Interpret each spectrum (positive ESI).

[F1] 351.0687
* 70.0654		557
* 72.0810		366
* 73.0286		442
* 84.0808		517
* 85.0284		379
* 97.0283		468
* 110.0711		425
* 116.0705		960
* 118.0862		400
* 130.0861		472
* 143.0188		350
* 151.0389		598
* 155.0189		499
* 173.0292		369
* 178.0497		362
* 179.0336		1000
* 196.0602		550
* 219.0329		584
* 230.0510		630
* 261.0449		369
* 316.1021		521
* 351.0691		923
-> Small ions: 116.0705 C5H10NO2+, 84.0808 C5H10N+, 70.0654 C4H8N+. Formula: undetermined. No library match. Eluted at 0.3 min.

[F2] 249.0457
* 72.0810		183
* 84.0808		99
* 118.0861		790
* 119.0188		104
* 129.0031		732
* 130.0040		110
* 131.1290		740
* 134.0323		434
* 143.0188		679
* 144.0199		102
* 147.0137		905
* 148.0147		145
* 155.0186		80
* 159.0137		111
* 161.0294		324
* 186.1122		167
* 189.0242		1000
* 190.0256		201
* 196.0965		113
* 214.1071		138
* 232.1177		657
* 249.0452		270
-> Neutral losses: C2H4O2 to 189.0242. Formula: undetermined. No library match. Eluted at 0.3 min.

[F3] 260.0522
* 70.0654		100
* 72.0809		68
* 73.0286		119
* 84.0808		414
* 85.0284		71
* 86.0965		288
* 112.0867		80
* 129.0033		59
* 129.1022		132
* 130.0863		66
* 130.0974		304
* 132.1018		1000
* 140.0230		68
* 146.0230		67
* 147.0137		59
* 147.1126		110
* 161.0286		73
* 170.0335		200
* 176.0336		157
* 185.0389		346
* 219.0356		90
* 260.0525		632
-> Small ions: 85.0284 C4H5O2+, 73.0286 C3H5O2+, 70.0654 C4H8N+. Candidate ion formulas, none certain: C9H14N3O2S2+ (score 0.16, explains 75%). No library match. Eluted at 0.3 min.

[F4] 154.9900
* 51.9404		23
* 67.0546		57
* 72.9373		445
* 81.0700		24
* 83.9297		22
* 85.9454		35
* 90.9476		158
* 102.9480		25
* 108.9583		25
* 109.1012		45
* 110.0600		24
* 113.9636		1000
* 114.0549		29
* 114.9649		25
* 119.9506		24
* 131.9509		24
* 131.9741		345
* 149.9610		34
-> Reads as inorganic or metal-containing ion. Eluted at 0.1 min.

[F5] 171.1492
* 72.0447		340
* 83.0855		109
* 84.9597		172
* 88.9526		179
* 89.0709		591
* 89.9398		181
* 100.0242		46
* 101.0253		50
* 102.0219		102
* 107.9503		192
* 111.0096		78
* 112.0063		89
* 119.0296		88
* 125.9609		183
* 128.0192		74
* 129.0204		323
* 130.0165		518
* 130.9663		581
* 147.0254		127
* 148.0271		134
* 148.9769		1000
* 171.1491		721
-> Assigned ions: 89.0709 C3H9N2O+, 72.0447 C3H6NO+. Tentative composition C9H19N2O+. Much of the strong signal is not assigned to this ion. Eluted at 0.2 min.

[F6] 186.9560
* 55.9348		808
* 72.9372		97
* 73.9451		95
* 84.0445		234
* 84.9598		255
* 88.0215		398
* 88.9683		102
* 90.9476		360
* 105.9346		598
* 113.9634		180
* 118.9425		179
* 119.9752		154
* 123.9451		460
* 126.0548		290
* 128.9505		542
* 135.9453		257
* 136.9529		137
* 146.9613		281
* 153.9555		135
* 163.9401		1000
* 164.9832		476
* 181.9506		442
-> Reads as inorganic or metal-containing ion. Eluted at 0.1 min.

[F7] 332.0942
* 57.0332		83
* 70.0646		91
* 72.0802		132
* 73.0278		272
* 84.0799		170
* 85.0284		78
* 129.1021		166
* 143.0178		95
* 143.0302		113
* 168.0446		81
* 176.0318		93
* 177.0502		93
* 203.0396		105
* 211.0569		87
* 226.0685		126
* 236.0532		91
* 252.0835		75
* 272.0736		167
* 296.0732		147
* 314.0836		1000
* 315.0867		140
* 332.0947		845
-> Neutral losses: H2O to 314.0836, 2 H2O to 296.0732, C2H4O2 to 272.0736. [M+Na]+ of C11H19NO9; a weak lead is CC(=O)NC1CC(O)(C(=O)O)OC(C(O)C(O)CO)C1O or something close to it. Eluted at 0.3 min.
Structure candidates for C11H19NO9 [M+Na]+, most likely first: N-acetylneuraminate, CC(=O)NC1C(O)CC(O)(C(=O)O)OC1C(O)C(O)CO, p=0.28; CC(=O)NC(O)(CC(=O)C(=O)O)CC(O)C(O)C(O)CO, p=0.08; CC(=O)N(O)C1C(O)CC(O)(C(=O)O)OC1CC(O)CO, p=0.07; CC(=O)NC1CC(O)(C(=O)O)OC(C(O)C(O)CO)C1O, p=0.07; none of these, p=0.50

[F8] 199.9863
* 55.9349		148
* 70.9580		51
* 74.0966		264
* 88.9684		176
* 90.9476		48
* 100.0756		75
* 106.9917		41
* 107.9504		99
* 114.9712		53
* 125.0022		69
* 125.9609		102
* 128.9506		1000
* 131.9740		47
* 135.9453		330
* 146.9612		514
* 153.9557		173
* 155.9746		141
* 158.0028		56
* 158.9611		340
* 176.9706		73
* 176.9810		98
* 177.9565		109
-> Reads as inorganic or metal-containing ion. Eluted at 0.1 min.

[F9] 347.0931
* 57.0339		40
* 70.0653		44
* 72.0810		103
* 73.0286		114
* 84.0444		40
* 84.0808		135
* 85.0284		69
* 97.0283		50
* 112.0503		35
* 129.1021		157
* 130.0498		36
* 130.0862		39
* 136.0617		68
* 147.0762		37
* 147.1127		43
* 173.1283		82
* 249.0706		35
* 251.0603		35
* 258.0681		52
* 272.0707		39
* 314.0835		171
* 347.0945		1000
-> Small ions: 84.0808 C5H10N+, 73.0286 C3H5O2+, 72.0810 C4H10N+. Formula: undetermined. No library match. Eluted at 0.3 min.

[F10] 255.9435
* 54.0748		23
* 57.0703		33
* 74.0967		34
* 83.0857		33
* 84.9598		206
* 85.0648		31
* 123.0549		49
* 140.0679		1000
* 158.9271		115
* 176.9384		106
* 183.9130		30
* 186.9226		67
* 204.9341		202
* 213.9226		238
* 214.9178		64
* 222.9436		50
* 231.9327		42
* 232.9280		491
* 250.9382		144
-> Reads as inorganic or metal-containing ion. Eluted at 0.2 min.

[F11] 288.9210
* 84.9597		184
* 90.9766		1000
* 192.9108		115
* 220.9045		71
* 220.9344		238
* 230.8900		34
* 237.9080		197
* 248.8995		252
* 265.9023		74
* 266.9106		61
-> Reads as inorganic or metal-containing ion. Eluted at 0.1 min.

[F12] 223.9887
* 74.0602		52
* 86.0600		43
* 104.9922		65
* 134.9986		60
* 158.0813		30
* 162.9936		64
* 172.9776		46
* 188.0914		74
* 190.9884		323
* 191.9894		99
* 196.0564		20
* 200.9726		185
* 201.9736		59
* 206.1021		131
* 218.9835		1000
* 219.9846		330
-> Reads as metal adduct ion. Eluted at 0.2 min.

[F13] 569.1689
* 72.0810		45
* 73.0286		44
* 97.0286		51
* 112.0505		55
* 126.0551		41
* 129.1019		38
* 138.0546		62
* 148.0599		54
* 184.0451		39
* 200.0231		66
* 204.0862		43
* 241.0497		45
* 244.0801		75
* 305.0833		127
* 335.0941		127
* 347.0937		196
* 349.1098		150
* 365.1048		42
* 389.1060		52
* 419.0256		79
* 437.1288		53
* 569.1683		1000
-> Neutral losses: C5H8O4 to 437.1288, C6H12O6 to 389.1060. Small ions: 73.0286 C3H5O2+, 72.0810 C4H10N+. Formula: undetermined. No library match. Eluted at 0.3 min.

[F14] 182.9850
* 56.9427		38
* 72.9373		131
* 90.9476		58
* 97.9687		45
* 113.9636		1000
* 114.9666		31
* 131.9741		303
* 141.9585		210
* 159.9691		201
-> Reads as inorganic or metal-containing ion. Eluted at 0.1 min.

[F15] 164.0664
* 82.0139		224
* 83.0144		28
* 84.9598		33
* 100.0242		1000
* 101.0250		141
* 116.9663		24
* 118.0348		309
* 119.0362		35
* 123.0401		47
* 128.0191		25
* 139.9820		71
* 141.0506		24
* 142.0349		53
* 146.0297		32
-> Likely magnesium adduct ion: MgC6H10N3O+. Eluted at 0.2 min.

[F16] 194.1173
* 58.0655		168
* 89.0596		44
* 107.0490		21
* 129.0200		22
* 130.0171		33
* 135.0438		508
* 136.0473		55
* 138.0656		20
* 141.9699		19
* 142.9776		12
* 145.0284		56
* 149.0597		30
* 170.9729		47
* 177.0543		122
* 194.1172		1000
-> Neutral losses: C3H9N to 135.0438. Ion C11H16NO2+, likely [M+H]+ of C11H15NO2; structure open. This scan alone may not settle the call. Eluted at 0.2 min.

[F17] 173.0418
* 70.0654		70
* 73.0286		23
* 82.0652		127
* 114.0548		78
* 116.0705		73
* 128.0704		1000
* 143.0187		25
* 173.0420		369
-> Formula: undetermined. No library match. Eluted at 0.3 min.

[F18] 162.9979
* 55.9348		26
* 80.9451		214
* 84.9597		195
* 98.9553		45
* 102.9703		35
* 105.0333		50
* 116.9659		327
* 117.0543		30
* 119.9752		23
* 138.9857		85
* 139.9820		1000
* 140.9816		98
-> Reads as inorganic or metal-containing ion. Eluted at 0.1 min.

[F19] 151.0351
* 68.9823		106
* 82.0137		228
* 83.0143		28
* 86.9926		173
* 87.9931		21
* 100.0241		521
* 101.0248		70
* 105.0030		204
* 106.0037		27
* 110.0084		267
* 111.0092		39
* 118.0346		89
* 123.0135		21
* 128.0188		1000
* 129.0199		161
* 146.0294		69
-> Likely magnesium adduct ion: MgC5H7N2O2+. Eluted at 0.2 min.

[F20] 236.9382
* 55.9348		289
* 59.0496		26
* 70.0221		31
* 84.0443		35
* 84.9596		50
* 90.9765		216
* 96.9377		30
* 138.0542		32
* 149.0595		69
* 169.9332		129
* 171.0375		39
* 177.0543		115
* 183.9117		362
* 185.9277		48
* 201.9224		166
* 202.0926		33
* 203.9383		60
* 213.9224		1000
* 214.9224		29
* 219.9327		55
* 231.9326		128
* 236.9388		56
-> Reads as inorganic or metal-containing ion. Eluted at 0.1 min.

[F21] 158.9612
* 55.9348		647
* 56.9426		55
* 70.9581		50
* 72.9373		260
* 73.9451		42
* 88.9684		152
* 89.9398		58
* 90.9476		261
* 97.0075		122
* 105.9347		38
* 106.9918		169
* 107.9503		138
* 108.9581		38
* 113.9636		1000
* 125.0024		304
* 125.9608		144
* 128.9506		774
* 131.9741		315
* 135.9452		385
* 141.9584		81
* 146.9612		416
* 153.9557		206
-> Reads as inorganic or metal-containing ion. Eluted at 0.1 min.

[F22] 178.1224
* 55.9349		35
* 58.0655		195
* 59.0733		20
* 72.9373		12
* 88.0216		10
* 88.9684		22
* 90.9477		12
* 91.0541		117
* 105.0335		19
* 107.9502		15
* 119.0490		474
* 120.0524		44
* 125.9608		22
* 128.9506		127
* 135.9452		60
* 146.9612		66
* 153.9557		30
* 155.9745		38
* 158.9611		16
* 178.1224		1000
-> Neutral losses: C3H9N to 119.0490. Likely trimethyl(phenacyl)azanium, C[N+](C)(C)CC(=O)c1ccccc1 (C11H16NO, [M]+). Eluted at 0.1 min.
Structure candidates for C11H16NO [M]+, most likely first: trimethyl(phenacyl)azanium, C[N+](C)(C)CC(=O)c1ccccc1, p=0.76; none of these, p=0.24

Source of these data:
Organism: Mus musculus
Instrument: Q Exactive
This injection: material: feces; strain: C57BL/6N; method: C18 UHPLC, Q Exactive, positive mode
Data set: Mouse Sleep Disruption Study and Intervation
Tags: Sleep Disruption
